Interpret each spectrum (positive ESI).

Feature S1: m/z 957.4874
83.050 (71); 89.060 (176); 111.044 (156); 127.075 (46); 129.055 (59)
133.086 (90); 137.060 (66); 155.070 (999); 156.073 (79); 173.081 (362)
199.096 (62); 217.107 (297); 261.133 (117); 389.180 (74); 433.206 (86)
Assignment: Tentative composition C44H77O22+. Another ion of the same compound would help confirm this. Retention time: 5.0 min.
Peak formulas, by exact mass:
- 83.050: C5H7O+
- 89.060: C4H9O2+
- 111.044: C6H7O2+
- 127.075: C7H11O2+
- 129.055: C6H9O3+
- 137.060: C8H9O2+
- 173.081: C8H13O4+
- 199.096: C10H15O4+
- 217.107: C10H17O5+
- 261.133: C12H21O6+
- 389.180: C18H29O9+

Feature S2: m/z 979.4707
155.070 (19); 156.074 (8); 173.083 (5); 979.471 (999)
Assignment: Tentative composition C44H76NaO22+. Another ion of the same compound would help confirm this. Retention time: 5.0 min.

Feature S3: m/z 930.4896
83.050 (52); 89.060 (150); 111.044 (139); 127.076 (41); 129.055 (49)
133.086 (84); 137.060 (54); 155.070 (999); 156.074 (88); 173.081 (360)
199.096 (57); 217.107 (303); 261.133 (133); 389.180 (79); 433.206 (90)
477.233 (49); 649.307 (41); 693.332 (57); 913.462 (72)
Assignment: Tentative composition C42H76NO21+. Retention time: 5.0 min.
Peak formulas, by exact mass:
- 83.050: C5H7O+
- 89.060: C4H9O2+
- 111.044: C6H7O2+
- 127.076: C7H11O2+
- 129.055: C6H9O3+
- 137.060: C8H9O2+
- 173.081: C8H13O4+
- 199.096: C10H15O4+
- 217.107: C10H17O5+
- 261.133: C12H21O6+
- 389.180: C18H29O9+
- 433.206: C20H33O10+
- 477.233: C22H37O11+
- 649.307: C30H49O15+
- 693.332: C32H53O16+
- 913.462: C42H73O21+ (loss of NH3)

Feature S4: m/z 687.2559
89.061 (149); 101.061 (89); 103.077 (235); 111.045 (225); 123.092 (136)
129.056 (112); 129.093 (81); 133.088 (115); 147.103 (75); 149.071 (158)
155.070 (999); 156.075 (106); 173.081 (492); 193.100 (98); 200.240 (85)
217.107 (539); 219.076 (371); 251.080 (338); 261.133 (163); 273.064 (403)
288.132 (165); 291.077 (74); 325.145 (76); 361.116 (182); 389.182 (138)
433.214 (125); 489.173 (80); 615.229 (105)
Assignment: Likely formula C30H48O15 ([M+K]+, ion C30H48KO15+). Another ion of the same compound would help confirm this. Retention time: 5.1 min.
Peak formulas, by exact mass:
- 89.061: C4H9O2+
- 101.061: C5H9O2+
- 103.077: C5H11O2+
- 111.045: C6H7O2+
- 129.056: C6H9O3+
- 129.093: C7H13O2+
- 147.103: C7H15O3+
- 173.081: C8H13O4+
- 217.107: C10H17O5+
- 261.133: C12H21O6+
- 291.077: C17H16KO2+
- 361.116: C15H21O10+
- 389.182: C18H29O9+
- 489.173: C20H34KO11+

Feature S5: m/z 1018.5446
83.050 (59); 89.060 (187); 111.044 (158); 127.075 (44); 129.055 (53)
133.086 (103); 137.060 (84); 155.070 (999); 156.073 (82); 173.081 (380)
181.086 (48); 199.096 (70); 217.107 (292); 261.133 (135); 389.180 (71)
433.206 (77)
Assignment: Tentative composition C46H84NO23+. Retention time: 5.0 min.
Peak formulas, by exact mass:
- 83.050: C5H7O+
- 89.060: C4H9O2+
- 111.044: C6H7O2+
- 127.075: C7H11O2+
- 129.055: C6H9O3+
- 137.060: C8H9O2+
- 173.081: C8H13O4+
- 181.086: C10H13O3+
- 199.096: C10H15O4+
- 217.107: C10H17O5+
- 261.133: C12H21O6+
- 389.180: C18H29O9+

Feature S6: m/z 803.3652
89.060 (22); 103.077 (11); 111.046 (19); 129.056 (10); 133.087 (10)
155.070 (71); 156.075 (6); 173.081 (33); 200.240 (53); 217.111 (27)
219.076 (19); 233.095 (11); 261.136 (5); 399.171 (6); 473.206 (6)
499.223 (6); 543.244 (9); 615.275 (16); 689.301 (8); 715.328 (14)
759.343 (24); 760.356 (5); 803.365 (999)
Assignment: Low-mass fragments fit 111.046 C6H7O2+, 103.077 C5H11O2+, 89.060 C4H9O2+. Retention time: 5.2 min.

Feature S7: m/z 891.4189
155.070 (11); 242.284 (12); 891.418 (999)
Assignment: Tentative composition C40H68NaO20+. Another ion of the same compound would help confirm this. Retention time: 5.0 min.

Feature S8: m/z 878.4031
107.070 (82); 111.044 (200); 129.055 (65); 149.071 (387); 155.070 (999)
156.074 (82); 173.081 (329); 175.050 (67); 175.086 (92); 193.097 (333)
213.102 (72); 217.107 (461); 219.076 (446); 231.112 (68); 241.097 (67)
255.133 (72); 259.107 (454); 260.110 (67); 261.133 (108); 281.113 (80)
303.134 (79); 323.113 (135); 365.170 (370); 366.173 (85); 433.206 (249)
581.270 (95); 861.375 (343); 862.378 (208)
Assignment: Tentative composition C41H60N5O16+. Retention time: 5.2 min.
Peak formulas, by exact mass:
- 107.070: C4H11O3+
- 111.044: C6H7O2+
- 129.055: C6H9O3+
- 149.071: C8H9N2O+
- 173.081: C8H13O4+
- 175.050: C9H7N2O2+
- 193.097: C10H13N2O2+
- 213.102: C13H13N2O+
- 219.076: C11H11N2O3+
- 231.112: C13H15N2O2+
- 241.097: C14H13N2O2+
- 255.133: C12H19N2O4+
- 259.107: C14H15N2O3+
- 281.113: C13H17N2O5+
- 861.375: C41H57N4O16+ (loss of NH3)
- 862.378: C40H56N5O16+ (loss of CH4)

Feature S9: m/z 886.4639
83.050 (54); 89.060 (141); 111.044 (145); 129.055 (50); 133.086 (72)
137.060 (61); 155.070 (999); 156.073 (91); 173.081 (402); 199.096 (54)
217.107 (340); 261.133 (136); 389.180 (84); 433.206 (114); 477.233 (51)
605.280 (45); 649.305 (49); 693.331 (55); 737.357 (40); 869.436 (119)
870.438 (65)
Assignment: Tentative composition C40H72NO20+. Retention time: 5.0 min.
Peak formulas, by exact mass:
- 83.050: C5H7O+
- 89.060: C4H9O2+
- 111.044: C6H7O2+
- 129.055: C6H9O3+
- 137.060: C8H9O2+
- 173.081: C8H13O4+
- 199.096: C10H15O4+
- 217.107: C10H17O5+
- 261.133: C12H21O6+
- 389.180: C18H29O9+
- 605.280: C28H45O14+
- 649.305: C30H49O15+
- 693.331: C32H53O16+
- 737.357: C34H57O17+
- 869.436: C40H69O20+ (loss of NH3)
- 870.438: C39H68NO20+ (loss of CH4)

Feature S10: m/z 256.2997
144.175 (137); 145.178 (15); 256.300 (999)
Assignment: Composition C17H38N+; not identified further. Retention time: 5.1 min.
Peak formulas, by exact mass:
- 144.175: C9H22N+
- 256.300: C17H38N+ (precursor)

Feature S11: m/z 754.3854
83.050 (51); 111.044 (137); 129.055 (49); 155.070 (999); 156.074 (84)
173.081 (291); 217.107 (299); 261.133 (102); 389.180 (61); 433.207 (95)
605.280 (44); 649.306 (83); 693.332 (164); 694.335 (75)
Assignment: Likely formula C34H56O17 ([M+NH4]+, ion C34H60NO17+). Retention time: 5.1 min.
Peak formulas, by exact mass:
- 83.050: C5H7O+
- 111.044: C6H7O2+
- 129.055: C6H9O3+
- 173.081: C8H13O4+
- 217.107: C10H17O5+
- 261.133: C12H21O6+
- 389.180: C18H29O9+
- 433.207: C20H33O10+
- 605.280: C28H45O14+
- 649.306: C30H49O15+
- 693.332: C32H53O16+ (loss of C2H7NO)

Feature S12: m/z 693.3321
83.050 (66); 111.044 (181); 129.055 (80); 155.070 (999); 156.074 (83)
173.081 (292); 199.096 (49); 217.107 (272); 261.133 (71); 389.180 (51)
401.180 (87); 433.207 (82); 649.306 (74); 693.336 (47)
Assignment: Likely formula C32H52O16 ([M+H]+, ion C32H53O16+). Retention time: 5.1 min.
Peak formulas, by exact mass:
- 83.050: C5H7O+
- 111.044: C6H7O2+
- 129.055: C6H9O3+
- 173.081: C8H13O4+
- 199.096: C10H15O4+
- 217.107: C10H17O5+
- 261.133: C12H21O6+
- 389.180: C18H29O9+
- 401.180: C19H29O9+
- 433.207: C20H33O10+
- 649.306: C30H49O15+ (loss of C2H4O)
- 693.336: C32H53O16+ (precursor)

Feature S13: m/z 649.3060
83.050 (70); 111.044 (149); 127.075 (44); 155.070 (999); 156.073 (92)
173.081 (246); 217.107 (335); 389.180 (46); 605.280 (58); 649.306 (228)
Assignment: Tentative composition C30H49O15+. Retention time: 5.0 min.
Peak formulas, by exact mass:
- 83.050: C5H7O+
- 111.044: C6H7O2+
- 127.075: C7H11O2+
- 173.081: C8H13O4+
- 217.107: C10H17O5+
- 389.180: C18H29O9+
- 605.280: C28H45O14+ (loss of C2H4O)
- 649.306: C30H49O15+ (precursor)
Ranked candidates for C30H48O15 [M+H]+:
- O=C1CCCCC(=O)OCCOCCOC(=O)CCCCC(=O)OCCOCCOC(=O)CCCCC(=O)OCCOCCO1 (in silico): 0.22
- none of these: 0.78

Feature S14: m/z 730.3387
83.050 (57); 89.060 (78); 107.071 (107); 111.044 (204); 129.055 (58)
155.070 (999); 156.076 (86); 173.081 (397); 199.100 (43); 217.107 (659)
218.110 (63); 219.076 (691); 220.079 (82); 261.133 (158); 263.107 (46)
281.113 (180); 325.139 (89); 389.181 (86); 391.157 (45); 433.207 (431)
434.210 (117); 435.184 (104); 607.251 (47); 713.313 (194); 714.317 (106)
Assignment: Losses from the precursor: NH3 to 713.313. Low-mass fragments fit 107.071 C4H11O3+, 89.060 C4H9O2+. Formula candidates: C40H48N3O10+ 0.42. Retention time: 5.1 min.

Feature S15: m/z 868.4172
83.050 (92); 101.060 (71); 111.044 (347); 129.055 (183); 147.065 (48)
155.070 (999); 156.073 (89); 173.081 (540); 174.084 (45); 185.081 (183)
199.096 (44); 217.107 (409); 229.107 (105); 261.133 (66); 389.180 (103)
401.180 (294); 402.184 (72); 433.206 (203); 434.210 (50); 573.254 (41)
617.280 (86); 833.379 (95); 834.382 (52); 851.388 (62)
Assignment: Tentative composition C39H66NO20+. Retention time: 5.1 min.
Peak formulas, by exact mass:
- 83.050: C5H7O+
- 101.060: C5H9O2+
- 111.044: C6H7O2+
- 129.055: C6H9O3+
- 147.065: C6H11O4+
- 173.081: C8H13O4+
- 185.081: C9H13O4+
- 199.096: C10H15O4+
- 217.107: C10H17O5+
- 229.107: C11H17O5+
- 261.133: C12H21O6+
- 389.180: C18H29O9+
- 401.180: C19H29O9+
- 433.206: C20H33O10+
- 573.254: C27H41O13+
- 617.280: C29H45O14+
- 833.379: C39H61O19+ (loss of H2O + NH3)
- 834.382: C38H60NO19+ (loss of CH6O)
- 851.388: C39H63O20+ (loss of NH3)

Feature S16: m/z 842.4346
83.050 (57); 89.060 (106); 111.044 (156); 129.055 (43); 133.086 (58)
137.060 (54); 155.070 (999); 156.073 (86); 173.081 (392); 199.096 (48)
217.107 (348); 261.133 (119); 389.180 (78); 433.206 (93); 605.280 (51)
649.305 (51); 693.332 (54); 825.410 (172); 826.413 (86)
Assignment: Losses from the precursor: NH3 to 825.410. Low-mass fragments fit 89.060 C4H9O2+. Retention time: 5.0 min.

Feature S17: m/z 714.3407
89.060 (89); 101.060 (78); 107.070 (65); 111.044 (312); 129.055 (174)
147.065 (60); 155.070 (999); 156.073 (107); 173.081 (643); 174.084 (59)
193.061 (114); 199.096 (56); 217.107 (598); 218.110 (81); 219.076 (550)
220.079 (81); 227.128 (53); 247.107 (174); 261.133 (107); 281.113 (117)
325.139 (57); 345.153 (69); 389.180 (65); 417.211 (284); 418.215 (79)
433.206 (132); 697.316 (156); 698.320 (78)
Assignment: Losses from the precursor: NH3 to 697.316. Low-mass fragments fit 107.070 C4H11O3+, 89.060 C4H9O2+. Retention time: 5.2 min.

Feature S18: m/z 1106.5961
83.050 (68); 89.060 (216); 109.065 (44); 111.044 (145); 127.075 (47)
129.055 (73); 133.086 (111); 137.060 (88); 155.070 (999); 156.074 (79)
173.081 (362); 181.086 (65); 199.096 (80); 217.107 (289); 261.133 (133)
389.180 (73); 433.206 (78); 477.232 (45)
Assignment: Likely formula C50H88O25 ([M+NH4]+, ion C50H92NO25+). Retention time: 5.0 min.
Peak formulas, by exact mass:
- 83.050: C5H7O+
- 89.060: C4H9O2+
- 109.065: C7H9O+
- 111.044: C6H7O2+
- 127.075: C7H11O2+
- 129.055: C6H9O3+
- 137.060: C8H9O2+
- 173.081: C8H13O4+
- 181.086: C10H13O3+
- 199.096: C10H15O4+
- 217.107: C10H17O5+
- 261.133: C12H21O6+
- 389.180: C18H29O9+

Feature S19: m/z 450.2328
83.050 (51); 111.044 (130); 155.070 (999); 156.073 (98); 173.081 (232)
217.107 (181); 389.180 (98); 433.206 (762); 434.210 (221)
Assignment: [M+NH4]+ of C20H32O10, probably 1,4,7,14,17,20-hexaoxacyclohexacosane-8,13,21,26-tetrone, O=C1CCCCC(=O)OCCOCCOC(=O)CCCCC(=O)OCCOCCO1. Class: Carboxylic acids and derivatives. Retention time: 5.0 min.
Peak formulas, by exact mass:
- 83.050: C5H7O+
- 111.044: C6H7O2+
- 173.081: C8H13O4+
- 217.107: C10H17O5+
- 389.180: C18H29O9+ (loss of C2H7NO)
- 433.206: C20H33O10+ (loss of NH3)
Ranked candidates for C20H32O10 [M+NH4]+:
- 1,4,7,14,17,20-hexaoxacyclohexacosane-8,13,21,26-tetrone, O=C1CCCCC(=O)OCCOCCOC(=O)CCCCC(=O)OCCOCCO1: 0.74
- none of these: 0.26

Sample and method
Organism: Homo sapiens
MS platform: Q Exactive
Study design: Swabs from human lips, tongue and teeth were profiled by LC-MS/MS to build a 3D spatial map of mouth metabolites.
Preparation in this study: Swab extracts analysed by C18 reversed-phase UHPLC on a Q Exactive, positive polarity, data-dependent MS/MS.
Method: C18 RP-UHPLC, Q Exactive, positive mode
Material: mouth swab
Title: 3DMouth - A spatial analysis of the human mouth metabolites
